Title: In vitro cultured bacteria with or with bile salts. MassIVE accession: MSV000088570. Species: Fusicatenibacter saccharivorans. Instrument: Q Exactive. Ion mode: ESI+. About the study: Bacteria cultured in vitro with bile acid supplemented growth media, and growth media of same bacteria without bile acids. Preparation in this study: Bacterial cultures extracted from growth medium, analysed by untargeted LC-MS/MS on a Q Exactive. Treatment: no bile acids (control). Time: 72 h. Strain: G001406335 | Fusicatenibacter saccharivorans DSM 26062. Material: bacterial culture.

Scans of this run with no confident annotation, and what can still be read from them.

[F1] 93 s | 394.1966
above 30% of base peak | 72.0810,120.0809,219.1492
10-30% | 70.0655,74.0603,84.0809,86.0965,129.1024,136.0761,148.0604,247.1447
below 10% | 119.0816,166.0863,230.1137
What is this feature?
Tentatively Val-Phe-Glu, CC(C)C(N)C(=O)NC(Cc1ccccc1)C(=O)NC(CCC(=O)O)C(=O)O or a related isomer (C19H27N3O6, [M+H]+).
Peak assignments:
- 70.0655 C4H8N+
- 72.0810 C4H10N+
- 74.0603 C3H8NO+
- 84.0809 C5H10N+
- 86.0965 C5H12N+
- 119.0816 C4H11N2O2+
- 120.0809 C8H10N+
- 129.1024 C6H13N2O+
- 136.0761 C8H10NO+
- 148.0604 C5H10NO4+
- 166.0863 C9H12NO2+
- 219.1492 C13H19N2O+
- 230.1137 C9H16N3O4+
- 247.1447 C14H19N2O2+
Ranked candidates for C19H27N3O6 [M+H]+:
- 54% Val-Phe-Glu, CC(C)C(N)C(=O)NC(Cc1ccccc1)C(=O)NC(CCC(=O)O)C(=O)O
- 46% none of these

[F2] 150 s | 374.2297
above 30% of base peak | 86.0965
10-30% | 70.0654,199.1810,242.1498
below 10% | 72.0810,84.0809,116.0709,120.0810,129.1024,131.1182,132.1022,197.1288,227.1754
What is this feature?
Tentatively Ile-Ile-Glu, CCC(C)C(N)C(=O)NC(C(=O)NC(CCC(=O)O)C(=O)O)C(C)CC or a related isomer (C17H31N3O6, [M+H]+).
Peak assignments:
- 70.0654 C4H8N+
- 72.0810 C4H10N+
- 84.0809 C5H10N+
- 86.0965 C5H12N+
- 116.0709 C5H10NO2+
- 120.0810 C8H10N+
- 129.1024 C6H13N2O+
- 131.1182 C6H15N2O+
- 132.1022 C6H14NO2+
- 197.1288 C10H17N2O2+
- 199.1810 C11H23N2O+
- 227.1754 C12H23N2O2+
- 242.1498 C11H20N3O3+
Ranked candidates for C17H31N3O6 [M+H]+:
- 16% Ile-Ile-Glu, CCC(C)C(N)C(=O)NC(C(=O)NC(CCC(=O)O)C(=O)O)C(C)CC
- 10% Leu-Leu-Glu, CC(C)CC(N)C(=O)NC(CC(C)C)C(=O)NC(CCC(=O)O)C(=O)O
- 7% Ile-Leu-Glu, CCC(C)C(N)C(=O)NC(CC(C)C)C(=O)NC(CCC(=O)O)C(=O)O
- 5% Leu-Ile-Glu, CCC(C)C(NC(=O)C(N)CC(C)C)C(=O)NC(CCC(=O)O)C(=O)O
- 62% none of these

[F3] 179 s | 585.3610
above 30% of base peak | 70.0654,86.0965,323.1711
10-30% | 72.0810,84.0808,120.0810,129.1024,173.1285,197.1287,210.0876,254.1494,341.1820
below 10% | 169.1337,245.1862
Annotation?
Likely formula C27H48N6O8 ([M+H]+, ion C27H49N6O8+).
Peak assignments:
- 70.0654 C4H8N+
- 72.0810 C4H10N+
- 84.0808 C5H10N+
- 86.0965 C5H12N+
- 120.0810 C8H10N+
- 129.1024 C6H13N2O+
- 169.1337 C9H17N2O+
- 173.1285 C8H17N2O2+
- 197.1287 C10H17N2O2+
- 210.0876 C9H12N3O3+
- 245.1862 C12H25N2O3+
- 254.1494 C12H20N3O3+
- 341.1820 C15H25N4O5+

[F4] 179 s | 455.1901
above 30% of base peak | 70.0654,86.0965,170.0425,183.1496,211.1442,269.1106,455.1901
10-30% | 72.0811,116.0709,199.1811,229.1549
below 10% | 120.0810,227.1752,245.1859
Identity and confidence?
Tentatively CC(C)C(N)C(=O)NC(CCC(=O)O)C(=O)NC(Cc1c[nH]c2ccccc12)C(=O)O or a related isomer (C21H28N4O6, [M+Na]+). Likely class: Polypeptides. This ion alone may not settle the call.
Peak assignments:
- 70.0654 C4H8N+
- 72.0811 C4H10N+
- 86.0965 C5H12N+
- 116.0709 C5H10NO2+
- 120.0810 C8H10N+
- 170.0425 C5H9NNaO4+
- 183.1496 C10H19N2O+
- 199.1811 C11H23N2O+
- 211.1442 C11H19N2O2+
- 227.1752 C12H23N2O2+
- 229.1549 C11H21N2O3+
- 269.1106 C10H18N2NaO5+
- 455.1901 C21H28N4NaO6+ (precursor)

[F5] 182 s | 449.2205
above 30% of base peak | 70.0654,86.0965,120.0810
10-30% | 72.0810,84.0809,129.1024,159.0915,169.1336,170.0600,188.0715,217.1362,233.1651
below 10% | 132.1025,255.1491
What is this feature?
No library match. Candidate ion formulas, none certain: C24H34ClN2O4+ 0.11. Small ions: 169.1336 C9H17N2O+, 159.0915 C10H11N2+, 132.1025 C6H14NO2+, 129.1024 C6H13N2O+, 120.0810 C8H10N+, 86.0965 C5H12N+, 84.0809 C5H10N+, 72.0810 C4H10N+, 70.0654 C4H8N+. Commonly read as 120.0810 (phenylalanine immonium), 86.0965 (leucine or isoleucine immonium), 84.0809 (lysine or pipecolate immonium), though other structures fit.

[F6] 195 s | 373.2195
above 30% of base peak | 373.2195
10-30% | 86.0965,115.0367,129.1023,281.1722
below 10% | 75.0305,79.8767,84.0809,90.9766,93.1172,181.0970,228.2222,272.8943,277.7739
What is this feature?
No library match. Candidate ion formulas, none certain: C15H29N6O5+ 0.35. Small ions: 129.1023 C6H13N2O+, 86.0965 C5H12N+, 84.0809 C5H10N+. Commonly read as 86.0965 (leucine or isoleucine immonium), 84.0809 (lysine or pipecolate immonium), though other structures fit.

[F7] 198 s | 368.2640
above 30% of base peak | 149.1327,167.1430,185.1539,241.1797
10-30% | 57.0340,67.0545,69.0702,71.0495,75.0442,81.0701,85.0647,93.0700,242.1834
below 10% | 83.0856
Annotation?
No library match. Candidate ion formulas, none certain: C17H38NO7+ 0.59. If C17H38NO7+: assigned ions: 241.1797 C14H25O3+, 185.1539 C11H21O2+, 167.1430 C11H19O+, 149.1327 C11H17+, 93.0700 C7H9+, 85.0647 C5H9O+, 83.0856 C6H11+, 81.0701 C6H9+, 75.0442 C3H7O2+, 71.0495 C4H7O+, 69.0702 C5H9+, 67.0545 C5H7+, 57.0340 C3H5O+.

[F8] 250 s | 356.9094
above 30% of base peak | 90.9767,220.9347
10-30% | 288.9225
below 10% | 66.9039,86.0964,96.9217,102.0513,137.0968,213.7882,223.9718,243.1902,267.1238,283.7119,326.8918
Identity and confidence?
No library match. Formula: undetermined. Small ions: 137.0968 C9H13O+, 86.0964 C5H12N+.

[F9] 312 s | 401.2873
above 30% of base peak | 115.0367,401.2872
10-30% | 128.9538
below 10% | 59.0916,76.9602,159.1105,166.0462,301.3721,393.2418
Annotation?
Best ion formula, uncertain: C20H42NaO6+. This ion alone may not settle the call.
Peak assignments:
- 115.0367 C3H8NaO3+
- 401.2872 C20H42NaO6+ (precursor)

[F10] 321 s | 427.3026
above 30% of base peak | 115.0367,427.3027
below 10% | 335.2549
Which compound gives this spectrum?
Best ion formula, uncertain: C22H44NaO6+.
Peak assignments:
- 115.0367 C3H8NaO3+
- 335.2549 C19H36NaO3+ loss of C3H8O3
- 427.3027 C22H44NaO6+ (precursor)

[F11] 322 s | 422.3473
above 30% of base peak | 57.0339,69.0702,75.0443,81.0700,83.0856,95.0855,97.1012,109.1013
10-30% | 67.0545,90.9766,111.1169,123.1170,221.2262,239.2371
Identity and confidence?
Likely formula C22H44O6 ([M+NH4]+, ion C22H48NO6+).
Peak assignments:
- 57.0339 C3H5O+
- 67.0545 C5H7+
- 69.0702 C5H9+
- 75.0443 C3H7O2+
- 81.0700 C6H9+
- 83.0856 C6H11+
- 95.0855 C7H11+
- 97.1012 C7H13+
- 109.1013 C8H13+
- 111.1169 C8H15+
- 123.1170 C9H15+
- 221.2262 C16H29+

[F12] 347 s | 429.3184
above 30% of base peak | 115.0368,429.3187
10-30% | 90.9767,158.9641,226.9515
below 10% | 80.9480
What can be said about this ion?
Tentatively Laureth-5, CCCCCCCCCCCCOCCOCCOCCOCCOCCO or a related isomer (C22H46O6, [M+Na]+). Likely class: Organooxygen compounds. This ion alone may not settle the call.
Peak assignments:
- 115.0368 C3H8NaO3+
- 429.3187 C22H46NaO6+ (precursor)
